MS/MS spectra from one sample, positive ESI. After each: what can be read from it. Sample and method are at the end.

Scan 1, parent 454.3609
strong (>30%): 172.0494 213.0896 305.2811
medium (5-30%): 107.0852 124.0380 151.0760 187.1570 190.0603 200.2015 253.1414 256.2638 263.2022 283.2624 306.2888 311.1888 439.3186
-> Tentative composition C28H49NNaO2+. This ion alone may not settle the call. RT 633 s.
Peak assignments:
- 107.0852 C8H11+
- 151.0760 C9H11O2+
- 200.2015 C12H26NO+
- 256.2638 C16H34NO+
- 263.2022 C17H27O2+
- 283.2624 C18H35O2+

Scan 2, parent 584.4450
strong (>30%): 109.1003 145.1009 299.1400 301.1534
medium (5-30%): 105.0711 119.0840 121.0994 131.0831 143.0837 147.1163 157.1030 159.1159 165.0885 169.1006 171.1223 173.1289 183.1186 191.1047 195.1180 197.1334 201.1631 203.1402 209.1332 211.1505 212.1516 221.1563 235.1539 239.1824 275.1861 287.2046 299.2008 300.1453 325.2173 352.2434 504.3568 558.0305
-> Tentative composition C40H58NO2+. This scan alone may not settle the call. RT 672 s.
Peak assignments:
- 105.0711 C8H9+
- 109.1003 C8H13+
- 119.0840 C9H11+
- 121.0994 C9H13+
- 143.0837 C11H11+
- 145.1009 C11H13+
- 147.1163 C11H15+
- 159.1159 C12H15+
- 169.1006 C13H13+
- 183.1186 C14H15+
- 191.1047 C12H15O2+
- 195.1180 C15H15+
- 197.1334 C15H17+
- 201.1631 C15H21+
- 209.1332 C16H17+
- 211.1505 C16H19+
- 299.1400 C22H19O+
- 299.2008 C20H27O2+
- 325.2173 C22H29O2+
- 504.3568 C37H46N+ (loss of C3H12O2)

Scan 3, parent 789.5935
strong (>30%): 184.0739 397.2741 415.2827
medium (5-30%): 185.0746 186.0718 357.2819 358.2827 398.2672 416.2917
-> Ion C46H82N2O6P+, likely [M+H]+ of C46H81N2O6P; structure open. This scan alone may not settle the call. RT 687 s.
Peak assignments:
- 357.2819 C24H37O2+

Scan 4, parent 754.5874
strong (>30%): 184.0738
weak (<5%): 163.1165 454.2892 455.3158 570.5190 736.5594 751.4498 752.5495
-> Tentatively the lipid SM 37:5;O2 (C42H77N2O6P, [M+NH4]+). RT 721 s.

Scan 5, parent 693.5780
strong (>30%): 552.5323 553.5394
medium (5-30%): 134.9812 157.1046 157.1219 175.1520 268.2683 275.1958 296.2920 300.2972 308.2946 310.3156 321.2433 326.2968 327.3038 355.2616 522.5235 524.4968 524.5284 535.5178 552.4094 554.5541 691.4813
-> Likely inorganic or metal-containing ion. This scan alone may not settle the call. RT 731 s.

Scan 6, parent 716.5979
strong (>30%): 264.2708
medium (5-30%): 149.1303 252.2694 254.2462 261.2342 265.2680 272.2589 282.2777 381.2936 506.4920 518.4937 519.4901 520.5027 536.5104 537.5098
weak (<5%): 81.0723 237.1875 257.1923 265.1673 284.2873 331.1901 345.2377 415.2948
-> Tentative composition C41H83NO6P+. RT 780 s.
Peak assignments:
- 237.1875 C15H25O2+
- 252.2694 C17H34N+
- 254.2462 C16H32NO+
- 257.1923 C18H25O+
- 264.2708 C18H34N+
- 272.2589 C16H34NO2+
- 282.2777 C18H36NO+
- 415.2948 C23H44O4P+
- 506.4920 C33H64NO2+
- 518.4937 C34H64NO2+

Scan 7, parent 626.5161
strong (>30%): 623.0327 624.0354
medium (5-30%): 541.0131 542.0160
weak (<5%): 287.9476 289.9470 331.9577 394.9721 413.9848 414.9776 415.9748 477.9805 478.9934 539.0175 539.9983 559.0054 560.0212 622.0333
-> Tentative composition C33H72NO9+. Much of the strong signal is not assigned to this ion. RT 850 s.

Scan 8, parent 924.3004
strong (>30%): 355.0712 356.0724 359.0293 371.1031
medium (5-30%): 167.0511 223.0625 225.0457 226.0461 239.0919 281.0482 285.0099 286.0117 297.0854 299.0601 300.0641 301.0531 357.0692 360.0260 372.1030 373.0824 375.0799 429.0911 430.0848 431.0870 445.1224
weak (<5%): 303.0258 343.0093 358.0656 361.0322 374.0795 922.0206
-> Likely siloxane background ion. RT 903 s.

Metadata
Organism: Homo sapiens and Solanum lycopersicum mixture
Mass spectrometer: maXis
Preparation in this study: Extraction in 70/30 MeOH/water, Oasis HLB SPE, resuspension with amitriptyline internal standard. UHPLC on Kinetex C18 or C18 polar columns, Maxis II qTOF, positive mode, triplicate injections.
This injection: serum percent: 0; material: mixture of human serum (NIST SRM 1950), human fecal extracts and tomato seedling extract; extract: 70/30 methanol/water, SPE Oasis HLB
Dataset: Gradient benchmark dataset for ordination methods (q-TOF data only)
